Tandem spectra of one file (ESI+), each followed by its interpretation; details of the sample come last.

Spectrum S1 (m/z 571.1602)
w [0-5%]: 289.048 317.091 329.082 [C12H18NaO9+] 399.122 [C16H24NaO10+] 427.113 439.124 [C20H23O11+] 462.147 [C21H27NaO10+•] 510.164 511.146. m [5-25%]: 461.126 509.163 [C22H30NaO12+]. vs [60-100%]: 571.163 [C23H32NaO15+ precursor].
Annotation: C23H32NaO15+; most likely C23H32O15 as [M+Na]+. No structure assigned. This scan alone may not settle the call. Estimated probability 0.90. Eluted at 2.9 min.
Candidates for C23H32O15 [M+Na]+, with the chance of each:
CC(O)(CC(=O)O)CC(=O)OCC1OC(Oc2ccc(O)cc2)C(OC2OCC(O)(CO)C2O)C(O)C1O (in silico), p=0.17
something else, p=0.83

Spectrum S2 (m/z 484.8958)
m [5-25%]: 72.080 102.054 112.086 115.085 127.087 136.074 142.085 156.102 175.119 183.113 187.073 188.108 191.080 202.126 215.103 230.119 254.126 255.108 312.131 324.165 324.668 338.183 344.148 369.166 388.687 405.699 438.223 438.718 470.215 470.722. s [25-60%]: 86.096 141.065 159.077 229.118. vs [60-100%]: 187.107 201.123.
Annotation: Fragments with one fitting formula: 112.086 C5H10N3+, 102.054 C4H8NO2+, 86.096 C5H12N+, 72.080 C4H10N+. Often a marker: 86.096 (leucine or isoleucine immonium); isomers are possible. Eluted at 3.2 min.

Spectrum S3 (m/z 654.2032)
w [0-5%]: 85.030 109.030 136.076 139.043 145.049 [C6H9O4+] 148.045 187.056 196.062 199.058 222.068 255.065 289.086 322.092 348.110 357.089 400.057 526.164. m [5-25%]: 98.031 106.028 [C6H4NO+] 124.037 127.038 [C6H7O3+] 221.064 254.068 256.080 [C11H14NO6+] 382.113 [C17H20NO9+] 400.126 482.159 545.165 [C27H29O12+] 651.801 652.291. s [25-60%]: 238.070 [C11H12NO5+] 544.166 [C23H30NO14+]. vs [60-100%]: 97.028 [C5H5O2+] 220.061 [C11H10NO4+].
Annotation: Ion formula probably C29H36NO16+. Estimated probability 0.59. Eluted at 3.5 min.

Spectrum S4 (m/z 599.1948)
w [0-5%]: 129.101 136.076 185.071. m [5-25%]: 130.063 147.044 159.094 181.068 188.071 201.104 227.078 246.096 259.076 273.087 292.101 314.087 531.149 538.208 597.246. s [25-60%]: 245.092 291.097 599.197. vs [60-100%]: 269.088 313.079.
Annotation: Ion formula probably C25H36NaO15+. This scan alone may not settle the call. Eluted at 3.6 min.

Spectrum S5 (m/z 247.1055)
w [0-5%]: 98.060 103.054 116.058 119.065 131.067 133.084 144.046 145.083 153.063 155.075 156.084 158.083 171.060 172.069 183.092 187.084 189.075 202.107. m [5-25%]: 115.054 [C9H7+] 117.057 118.064 [C8H8N+ (piece *c1c[nH]c2ccccc12)] 120.080 [C8H10N+] 142.065 [C10H8N+] 143.071 147.063 154.072 160.094 169.076 [C11H9N2+] 201.103. s [25-60%]: 130.064 [C9H8N+ indolylmethyl (quinolinium)] 132.080 [C9H10N+ (piece *Cc1c[nH]c2ccccc12)] 144.080 [C10H10N+] 170.059 [C11H8NO+] 188.070 [C11H10NO2+ (piece *C(Cc1c[nH]c2ccccc12)C(=O)O)]. vs [60-100%]: 146.059 [C9H8NO+] 159.091 [C10H11N2+ tryptophan immonium].
Annotation: [M+H]+ of C13H14N2O3, probably N-Acetyltryptophan, CC(=O)NC(Cc1c[nH]c2ccccc12)C(=O)O. Class: Carboxylic acids and derivatives. Estimated probability 0.84. Eluted at 3.7 min.
Candidates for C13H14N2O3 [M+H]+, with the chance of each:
N-Acetyltryptophan, CC(=O)NC(Cc1c[nH]c2ccccc12)C(=O)O, p=0.84
something else, p=0.16

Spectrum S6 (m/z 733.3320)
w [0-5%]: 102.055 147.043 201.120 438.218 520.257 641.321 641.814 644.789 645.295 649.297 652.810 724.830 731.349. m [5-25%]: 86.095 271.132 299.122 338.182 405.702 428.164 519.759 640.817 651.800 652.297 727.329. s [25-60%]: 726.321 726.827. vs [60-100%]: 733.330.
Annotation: Fragments with one fitting formula: 102.055 C4H8NO2+, 86.095 C5H12N+. Often a marker: 86.095 (leucine or isoleucine immonium); isomers are possible. Eluted at 3.7 min.

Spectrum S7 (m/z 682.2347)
w [0-5%]: 83.049 98.030 109.028 [C6H5O2+] 145.050 [C6H9O4+] 147.064 255.076 346.091 364.101 376.142 [C12H26NO12+] 383.115 401.123 442.133 464.154 [C22H26NO10+] 483.169 508.137 527.153 546.171 622.033. m [5-25%]: 106.028 [C6H4NO+] 124.039 [C6H6NO2+] 127.038 [C6H7O3+] 221.062 239.075 254.066 [C11H12NO6+] 256.081 [C11H14NO6+] 280.076 382.113 [C17H20NO9+] 482.168 [C15H32NO16+] 526.155 [C23H28NO13+] 682.226 [C31H40NO16+ precursor]. s [25-60%]: 97.028 [C5H5O2+] 238.070 [C11H12NO5+] 400.123 [C17H22NO10+] 545.169. vs [60-100%]: 220.060 [C11H10NO4+] 544.164 [C23H30NO14+].
Annotation: C31H40NO16+; most likely C31H39NO16 as [M+H]+. No structure assigned. Estimated probability 0.82. Eluted at 4.0 min.

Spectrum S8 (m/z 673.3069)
m [5-25%]: 85.029 [C4H5O2+] 95.084 [C7H11+] 97.029 [C5H5O2+] 99.044 [C5H7O2+] 103.038 [C4H7O3+] 109.026 120.084 128.042 129.100 138.102 146.058 165.092 187.059 [C8H11O5+] 205.070 [C8H13O6+] 215.137 249.165 257.190 [C18H25O+] 267.174 [C19H23O+] 271.082 275.200 [C18H27O2+] 276.205 286.187 289.094 303.196 [C19H27O3+] 307.099 332.196 367.215. s [25-60%]: 137.095 [C9H13O+] 163.059 [C6H11O5+] 285.187 313.179 [C20H25O3+] 331.189 [C20H27O4+] 349.201 [C20H29O5+]. vs [60-100%]: 127.038 [C6H7O3+] 145.050 [C6H9O4+].
Annotation: C32H49O15+; most likely C32H48O15 as [M+H]+. No structure assigned. Estimated probability 0.81. Eluted at 4.1 min.

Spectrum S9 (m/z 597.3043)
w [0-5%]: 67.055 81.071 95.085 [C7H11+] 98.984 [H4O4P+] 107.084 109.029 109.101 119.084 121.101 123.116 133.103 135.115 137.131 139.112 149.132 151.145 161.131 173.021 175.147 177.165 245.227 261.037 264.241 317.061 335.073 [C9H20O11P+] 339.277 425.289. m [5-25%]: 155.009 [C3H8O5P+] 263.237 [C18H31O+] 338.278. vs [60-100%]: 337.274 [C21H37O3+].
Annotation: Tentatively the lipid LPI 18:2 (C27H49O12P, [M+H]+). Estimated probability 0.67. Eluted at 6.6 min.

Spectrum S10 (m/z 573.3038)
w [0-5%]: 98.984 [H4O4P+] 137.130 173.020 240.235 261.037 315.280 335.075. m [5-25%]: 155.010 [C3H8O5P+] 239.235 [C16H31O+] 314.277. vs [60-100%]: 313.273 [C19H37O3+].
Annotation: Likely the lipid LPI 16:0 (C25H49O12P, [M+H]+). Estimated probability 0.90. Eluted at 6.8 min.

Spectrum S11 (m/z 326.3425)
w [0-5%]: 88.110 116.107 [C6H14NO+]. m [5-25%]: 257.267 285.281. s [25-60%]: 256.264 [C16H34NO+]. vs [60-100%]: 326.342 [C21H44NO+ precursor].
Annotation: C21H44NO+; most likely C21H43NO as [M+H]+. No structure assigned. Class: Fatty Acyls. Estimated probability 0.98. Eluted at 9.5 min.
Candidates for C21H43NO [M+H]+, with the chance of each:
amylamine-C16:0, CCCCCCCCCCCCCCCC(=O)NCCCCC, p=0.16
N-(3-methylbutyl)hexadecanamide, CCCCCCCCCCCCCCCC(=O)NCCC(C)C, p=0.10
CCCCCCCCCCCCCCCC(=O)NCC(C)CC (in silico), p=0.06
something else, p=0.68

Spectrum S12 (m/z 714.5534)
w [0-5%]: 233.226 [C17H29+] 245.226 [C18H29+] 246.229 251.256 254.251 264.259 273.261 281.266 505.484 519.500 575.503 697.542. m [5-25%]: 250.254 263.255 272.258 [C16H34NO2+] 280.264 [C18H34NO+] 504.479 [C33H62NO2+] 516.479 [C34H62NO2+] 517.483 518.494 [C34H64NO2+] 534.488 [C34H64NO3+] 535.494 696.547. vs [60-100%]: 262.253 [C18H32N+].
Annotation: Tentatively the lipid HexCer 34:2;O3 (C40H75NO9, [M+H]+). Estimated probability 0.53. Eluted at 9.9 min.

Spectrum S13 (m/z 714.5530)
w [0-5%]: 121.101 135.117 233.225 245.228 251.256 254.248 264.262 273.262 281.266 505.479 519.497 697.544. m [5-25%]: 250.253 [C17H32N+] 263.256 272.258 [C16H34NO2+] 280.263 [C18H34NO+] 504.477 [C33H62NO2+] 516.478 [C34H62NO2+] 517.480 518.490 [C34H64NO2+] 534.489 [C34H64NO3+] 535.492 696.542 [C40H74NO8+]. vs [60-100%]: 262.253 [C18H32N+].
Annotation: Tentatively the lipid HexCer 34:2;O3 (C40H75NO9, [M+H]+). Estimated probability 0.53. Eluted at 9.9 min.

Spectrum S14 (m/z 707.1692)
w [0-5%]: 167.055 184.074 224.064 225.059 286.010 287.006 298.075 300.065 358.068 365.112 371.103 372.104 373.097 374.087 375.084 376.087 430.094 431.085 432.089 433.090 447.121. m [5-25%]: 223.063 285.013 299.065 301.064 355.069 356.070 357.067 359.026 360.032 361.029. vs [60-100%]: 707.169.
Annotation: Reads as siloxane background ion. This scan alone may not settle the call. Estimated probability 0.93. Eluted at 10.0 min.

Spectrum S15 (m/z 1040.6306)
w [0-5%]: 152.071 221.039 239.233 250.048 268.059 286.065 319.264 365.112 430.109 448.123 467.132 578.517 716.533 796.538 824.542 825.550 1004.599 1022.617 1023.620. m [5-25%]: 220.037 [C7H11NO5P+] 466.130 577.511 794.533 795.536 1040.635 [C51H95NO18P+ precursor]. s [25-60%]: 576.508. vs [60-100%]: 575.504 [C37H67O4+].
Annotation: C51H95NO18P+; most likely C51H94NO18P as [M+H]+. No structure assigned. Estimated probability 0.82. Eluted at 10.4 min.

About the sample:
Source given for the study: food metagenome
Acquired on: maXis
Study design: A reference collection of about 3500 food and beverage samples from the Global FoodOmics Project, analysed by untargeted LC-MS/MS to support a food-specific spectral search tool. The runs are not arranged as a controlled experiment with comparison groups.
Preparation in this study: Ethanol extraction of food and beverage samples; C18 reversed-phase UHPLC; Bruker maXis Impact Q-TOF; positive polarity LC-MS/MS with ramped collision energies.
Extract: ethanol
Method: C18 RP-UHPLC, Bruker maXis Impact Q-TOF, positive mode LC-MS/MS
Material: food and beverage
Project: Global Foodomics dataset 3500
